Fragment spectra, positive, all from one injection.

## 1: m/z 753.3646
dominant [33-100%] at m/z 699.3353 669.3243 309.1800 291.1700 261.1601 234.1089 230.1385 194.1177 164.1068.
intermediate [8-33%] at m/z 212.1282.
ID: Candidate ion formulas, none certain: C33H57N2O17+ (97% of fragment height). Neutral losses: 3 H2O to 699.3353. Elutes at 2.3 min.

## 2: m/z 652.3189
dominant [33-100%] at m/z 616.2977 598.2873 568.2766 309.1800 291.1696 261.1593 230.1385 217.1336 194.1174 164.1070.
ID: C30H46N5O11+; most likely C30H45N5O11 as [M+H]+. No structure assigned. (p = 0.73). Elutes at 2.3 min.

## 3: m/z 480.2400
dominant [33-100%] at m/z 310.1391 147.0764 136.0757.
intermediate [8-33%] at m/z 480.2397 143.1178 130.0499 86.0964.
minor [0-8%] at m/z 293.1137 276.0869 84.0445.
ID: By mass alone: 130.0499 C5H8NO3+, 86.0964 C5H12N+, 84.0445 C4H6NO+. Commonly read as 86.0964 (leucine or isoleucine immonium), though other structures fit. Elutes at 1.6 min.

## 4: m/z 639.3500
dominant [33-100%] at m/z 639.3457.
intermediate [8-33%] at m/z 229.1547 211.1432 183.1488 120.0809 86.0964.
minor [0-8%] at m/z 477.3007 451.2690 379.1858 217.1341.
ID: Neutral losses: C6H10O5 to 477.3007. By mass alone: 120.0809 C8H10N+, 86.0964 C5H12N+. Commonly read as 120.0809 (phenylalanine immonium), 86.0964 (leucine or isoleucine immonium), though other structures fit. Elutes at 2.9 min.

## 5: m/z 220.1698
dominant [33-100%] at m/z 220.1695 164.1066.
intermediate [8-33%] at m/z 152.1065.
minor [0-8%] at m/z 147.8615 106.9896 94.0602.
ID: C14H22NO+; most likely C14H21NO as [M+H]+. No structure assigned. (p = 0.90). Elutes at 3.9 min.
Ranked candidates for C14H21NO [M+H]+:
6-Ethoxy-2,3,4-trimethyl-1,2,3,4-tetrahydroquinoline, CCOc1ccc2c(c1)C(C)CC(C)(C)N2 (40%)
something else (60%)

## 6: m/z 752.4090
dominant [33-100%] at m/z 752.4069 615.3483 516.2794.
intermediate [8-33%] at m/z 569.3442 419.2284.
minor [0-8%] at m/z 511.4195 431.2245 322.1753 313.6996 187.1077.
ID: C35H55N9NaO8+; most likely C35H55N9O8 as [M+Na]+. No structure assigned. Another ion of the same compound would help confirm this. (p = 0.81). Elutes at 1.8 min.

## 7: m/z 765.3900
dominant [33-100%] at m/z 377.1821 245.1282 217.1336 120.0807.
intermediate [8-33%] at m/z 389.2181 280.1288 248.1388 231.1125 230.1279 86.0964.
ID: C38H53N8O9+; most likely C38H52N8O9 as [M+H]+. No structure assigned. Likely class: Polypeptides. (p = 0.86). Elutes at 3.0 min.

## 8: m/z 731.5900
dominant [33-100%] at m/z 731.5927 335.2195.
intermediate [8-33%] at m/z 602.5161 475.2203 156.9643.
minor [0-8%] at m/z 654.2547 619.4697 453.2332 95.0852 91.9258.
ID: By mass alone: 95.0852 C7H11+. Elutes at 6.0 min.

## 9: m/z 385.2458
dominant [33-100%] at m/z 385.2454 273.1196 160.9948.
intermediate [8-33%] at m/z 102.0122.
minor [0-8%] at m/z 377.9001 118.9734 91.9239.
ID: C19H37N4S2+; most likely C19H36N4S2 as [M+H]+. No structure assigned. (p = 0.83). Elutes at 6.1 min.
Ranked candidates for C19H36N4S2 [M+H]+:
4,6-bis(octylsulfanyl)-1,3,5-triazin-2-amine, CCCCCCCCSc1nc(N)nc(SCCCCCCCC)n1 (23%)
6-(dioctylamino)-1H-1,3,5-triazine-2,4-dithione, CCCCCCCCN(CCCCCCCC)c1nc(=S)[nH]c(=S)[nH]1 (9%)
CCCCC(CC)CSc1nc(N)nc(SCC(CC)CCCC)n1 (in silico) (7%)
6-[bis(2-ethylhexyl)amino]-1H-1,3,5-triazine-2,4-dithione, CCCCC(CC)CN(CC(CC)CCCC)c1nc(=S)[nH]c(=S)[nH]1 (3%)
something else (58%)

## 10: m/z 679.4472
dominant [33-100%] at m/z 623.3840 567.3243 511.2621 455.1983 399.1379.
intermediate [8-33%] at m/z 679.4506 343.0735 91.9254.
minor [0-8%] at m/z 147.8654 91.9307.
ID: C42H64O5P+; most likely C42H63O5P as [M+H]+. No structure assigned. Likely class: Organic phosphoric acids and derivatives. (p = 0.78). Elutes at 6.8 min.

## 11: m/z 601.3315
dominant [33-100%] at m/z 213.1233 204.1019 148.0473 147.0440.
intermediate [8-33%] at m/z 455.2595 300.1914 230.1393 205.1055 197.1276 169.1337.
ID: No annotation. Elutes at 2.2 min.

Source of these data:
Source: Zea mays, Bacillus subtilis
Mass spectrometer: Q-Exactive
Preparation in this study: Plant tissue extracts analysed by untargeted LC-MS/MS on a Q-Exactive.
Time: time point T1
Material: seed
Study: Corn Time Laps II
Tags: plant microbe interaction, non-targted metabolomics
